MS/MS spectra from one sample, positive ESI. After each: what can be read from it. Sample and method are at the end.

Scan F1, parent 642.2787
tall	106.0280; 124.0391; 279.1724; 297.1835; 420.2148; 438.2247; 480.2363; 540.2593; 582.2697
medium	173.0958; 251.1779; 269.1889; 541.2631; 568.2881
Formula candidates: C30H44NO14+ (100% of fragment height). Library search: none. Elutes at 2.2 min.

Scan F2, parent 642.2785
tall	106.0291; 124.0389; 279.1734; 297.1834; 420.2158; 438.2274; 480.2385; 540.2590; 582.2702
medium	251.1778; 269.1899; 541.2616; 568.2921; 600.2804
Formula candidates: C30H44NO14+ (100% of fragment height). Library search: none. Elutes at 2.2 min.

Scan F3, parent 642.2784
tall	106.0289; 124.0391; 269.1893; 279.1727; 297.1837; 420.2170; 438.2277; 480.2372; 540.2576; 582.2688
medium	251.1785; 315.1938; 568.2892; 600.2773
Formula candidates: C30H44NO14+ (100% of fragment height). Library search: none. Elutes at 2.2 min.

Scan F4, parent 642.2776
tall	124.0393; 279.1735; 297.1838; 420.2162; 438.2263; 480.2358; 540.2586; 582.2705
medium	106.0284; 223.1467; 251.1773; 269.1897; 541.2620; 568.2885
Formula candidates: C30H44NO14+ (100% of fragment height). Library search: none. Elutes at 2.2 min.

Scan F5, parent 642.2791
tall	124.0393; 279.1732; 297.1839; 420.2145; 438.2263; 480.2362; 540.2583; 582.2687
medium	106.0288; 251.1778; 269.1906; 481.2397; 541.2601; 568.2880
Formula candidates: C30H44NO14+ (100% of fragment height). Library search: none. Elutes at 2.2 min.

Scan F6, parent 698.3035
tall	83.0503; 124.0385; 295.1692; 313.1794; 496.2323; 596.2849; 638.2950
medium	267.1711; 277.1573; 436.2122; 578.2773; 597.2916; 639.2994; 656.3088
Formula candidates: C33H48NO15+ (100% of fragment height). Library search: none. Elutes at 2.2 min.

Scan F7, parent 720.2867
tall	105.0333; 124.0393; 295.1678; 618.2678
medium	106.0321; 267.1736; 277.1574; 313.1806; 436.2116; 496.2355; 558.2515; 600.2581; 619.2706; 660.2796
Formula candidates: C35H46NO15+ (95% of fragment height). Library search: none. Elutes at 2.2 min.

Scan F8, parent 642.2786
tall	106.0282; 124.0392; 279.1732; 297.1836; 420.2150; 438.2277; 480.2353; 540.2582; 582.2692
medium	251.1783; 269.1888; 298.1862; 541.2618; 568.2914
Formula candidates: C30H44NO14+ (100% of fragment height). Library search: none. Elutes at 2.2 min.

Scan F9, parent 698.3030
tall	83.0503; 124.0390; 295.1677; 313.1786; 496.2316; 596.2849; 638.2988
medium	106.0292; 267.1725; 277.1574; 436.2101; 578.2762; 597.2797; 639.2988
Formula candidates: C33H48NO15+ (100% of fragment height). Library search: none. Elutes at 2.2 min.

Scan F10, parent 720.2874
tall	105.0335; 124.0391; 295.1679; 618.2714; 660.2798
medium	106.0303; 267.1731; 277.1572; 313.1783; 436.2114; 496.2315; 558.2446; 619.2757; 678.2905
Formula candidates: C35H46NO15+ (100% of fragment height). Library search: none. Elutes at 2.2 min.

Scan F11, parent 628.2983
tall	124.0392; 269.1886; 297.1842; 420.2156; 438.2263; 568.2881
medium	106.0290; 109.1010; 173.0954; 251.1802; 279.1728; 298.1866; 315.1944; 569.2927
Formula candidates: C30H46NO13+ (100% of fragment height). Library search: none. Elutes at 2.3 min.

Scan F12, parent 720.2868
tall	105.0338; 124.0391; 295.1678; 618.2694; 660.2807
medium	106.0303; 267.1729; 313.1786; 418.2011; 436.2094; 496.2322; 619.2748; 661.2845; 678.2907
Formula candidates: C35H46NO15+ (100% of fragment height). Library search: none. Elutes at 2.3 min.

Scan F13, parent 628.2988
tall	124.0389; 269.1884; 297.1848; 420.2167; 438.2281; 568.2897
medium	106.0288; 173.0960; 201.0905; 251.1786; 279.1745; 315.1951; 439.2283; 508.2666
Formula candidates: C30H46NO13+ (100% of fragment height). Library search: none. Elutes at 2.3 min.

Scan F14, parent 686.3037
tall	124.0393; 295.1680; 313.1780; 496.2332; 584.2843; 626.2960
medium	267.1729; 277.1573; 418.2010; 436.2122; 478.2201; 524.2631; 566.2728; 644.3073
Formula candidates: C32H48NO15+ (100% of fragment height). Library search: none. Elutes at 2.3 min.

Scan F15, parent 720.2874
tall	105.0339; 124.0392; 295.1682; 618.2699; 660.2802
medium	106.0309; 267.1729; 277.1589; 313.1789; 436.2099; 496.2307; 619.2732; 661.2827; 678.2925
Formula candidates: C35H46NO15+ (95% of fragment height). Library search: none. Elutes at 2.3 min.

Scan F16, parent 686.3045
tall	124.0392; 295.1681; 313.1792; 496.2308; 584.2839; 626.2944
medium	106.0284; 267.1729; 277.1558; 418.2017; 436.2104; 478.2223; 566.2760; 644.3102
Formula candidates: C32H48NO15+ (100% of fragment height). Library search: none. Elutes at 2.3 min.

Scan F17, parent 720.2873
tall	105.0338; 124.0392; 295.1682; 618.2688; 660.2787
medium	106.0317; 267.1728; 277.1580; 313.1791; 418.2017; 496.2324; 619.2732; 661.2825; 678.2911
Formula candidates: C35H46NO15+ (95% of fragment height). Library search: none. Elutes at 2.3 min.

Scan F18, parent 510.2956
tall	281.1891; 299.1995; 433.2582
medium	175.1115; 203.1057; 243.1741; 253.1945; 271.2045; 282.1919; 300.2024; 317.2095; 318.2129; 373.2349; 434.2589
Formula candidates: C27H45NO6P+ (100% of fragment height). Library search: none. Elutes at 2.3 min.

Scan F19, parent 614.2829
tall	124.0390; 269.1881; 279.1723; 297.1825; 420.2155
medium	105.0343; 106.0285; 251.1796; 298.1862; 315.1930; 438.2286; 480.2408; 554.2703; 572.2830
Formula candidates: C29H44NO13+ (100% of fragment height). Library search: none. Elutes at 2.4 min.

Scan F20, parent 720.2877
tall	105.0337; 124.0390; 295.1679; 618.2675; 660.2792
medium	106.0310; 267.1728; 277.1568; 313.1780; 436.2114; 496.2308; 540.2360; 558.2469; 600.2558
Formula candidates: C35H46NO15+ (95% of fragment height). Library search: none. Elutes at 2.4 min.

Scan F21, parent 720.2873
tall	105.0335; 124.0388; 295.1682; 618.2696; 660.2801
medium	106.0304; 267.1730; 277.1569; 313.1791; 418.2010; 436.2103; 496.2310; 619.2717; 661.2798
Formula candidates: C35H46NO15+ (100% of fragment height). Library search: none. Elutes at 2.4 min.

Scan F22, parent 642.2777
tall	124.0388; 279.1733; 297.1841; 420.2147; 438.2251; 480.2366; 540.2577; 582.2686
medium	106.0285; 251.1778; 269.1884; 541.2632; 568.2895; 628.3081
Formula candidates: C30H44NO14+ (96% of fragment height). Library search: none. Elutes at 2.4 min.

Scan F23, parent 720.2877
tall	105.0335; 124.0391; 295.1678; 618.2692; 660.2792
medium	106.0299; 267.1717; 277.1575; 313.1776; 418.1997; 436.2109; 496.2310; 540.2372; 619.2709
Formula candidates: C35H46NO15+ (100% of fragment height). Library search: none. Elutes at 2.5 min.

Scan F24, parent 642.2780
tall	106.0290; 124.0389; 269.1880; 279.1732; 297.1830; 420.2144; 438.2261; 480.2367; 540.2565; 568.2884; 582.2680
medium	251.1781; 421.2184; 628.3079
Formula candidates: C30H44NO14+ (97% of fragment height). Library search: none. Elutes at 2.5 min.

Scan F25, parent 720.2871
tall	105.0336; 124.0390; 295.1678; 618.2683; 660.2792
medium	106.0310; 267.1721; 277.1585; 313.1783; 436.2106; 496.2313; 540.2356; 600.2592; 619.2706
Formula candidates: C35H46NO15+ (95% of fragment height). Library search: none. Elutes at 2.5 min.

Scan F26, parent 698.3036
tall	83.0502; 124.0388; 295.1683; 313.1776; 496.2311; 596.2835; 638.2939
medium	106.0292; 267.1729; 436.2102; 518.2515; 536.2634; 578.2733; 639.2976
Formula candidates: C33H48NO15+ (100% of fragment height). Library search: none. Elutes at 2.5 min.

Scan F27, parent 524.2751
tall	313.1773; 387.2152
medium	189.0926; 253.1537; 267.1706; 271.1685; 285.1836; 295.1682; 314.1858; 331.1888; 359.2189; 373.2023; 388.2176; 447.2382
Formula candidates: C27H43NO7P+ (100% of fragment height). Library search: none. Elutes at 2.5 min.

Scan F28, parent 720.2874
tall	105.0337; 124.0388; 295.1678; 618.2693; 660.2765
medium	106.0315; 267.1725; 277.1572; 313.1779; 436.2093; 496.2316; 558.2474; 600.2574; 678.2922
Formula candidates: C35H46NO15+ (95% of fragment height). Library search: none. Elutes at 2.5 min.

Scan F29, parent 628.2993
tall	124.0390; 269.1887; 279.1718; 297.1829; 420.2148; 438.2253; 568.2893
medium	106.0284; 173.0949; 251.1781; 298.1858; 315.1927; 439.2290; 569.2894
Formula candidates: C30H46NO13+ (100% of fragment height). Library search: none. Elutes at 2.5 min.

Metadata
Source given for the study: eudicotyledons
Acquired on: Maxis II q-TOF
Preparation in this study: Plant extracts analysed on a Maxis II q-TOF with MS2 acquisition; solvent blanks and pooled QC injections interspersed.
Material: stem
Dataset: Various plant parts
Keywords: Euphorbia, LC-MS
